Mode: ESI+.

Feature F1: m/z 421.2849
149.025 6
159.124 5
209.061 5 C14H9O2+
219.878 5
224.099 4
251.022 6
251.081 100 C15H11N2O2+
252.084 31
305.167 4 C20H21N2O+
308.169 4 C20H22NO2+
309.157 6
321.161 20 C20H21N2O2+
350.194 6
363.194 5
Ion C27H37N2O2+, likely [M+H]+ of C27H36N2O2; structure open. Likely class: Anthracenes. A better scan would help confirm this. Elutes at 10.0 min.
Possible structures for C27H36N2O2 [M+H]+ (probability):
- 1-(2-ethylhexylamino)-4-(pentylamino)anthracene-9,10-dione, CCCCCNc1ccc(NCC(CC)CCCC)c2c1C(=O)c1ccccc1C2=O 0.09
- CCCCCCCCNc1ccc(NCCCCC)c2c1C(=O)c1ccccc1C2=O (in silico) 0.08
- CCCCC(CC)CNc1ccc(NCCC(C)C)c2c1C(=O)c1ccccc1C2=O 0.08
- none of these 0.75

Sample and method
Organism: Mus musculus
Instrument: maXis
Extract: methanol-water (7:3)
Method: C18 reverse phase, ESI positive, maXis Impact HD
Treatment: gavage of Taurocholic acid
Material: jejunum
Background: antibiotic treated (ampicillin, vancomycin, neomycin, metronidazole)
Health: healthy
Title: Antibiotic Mice All Tissue
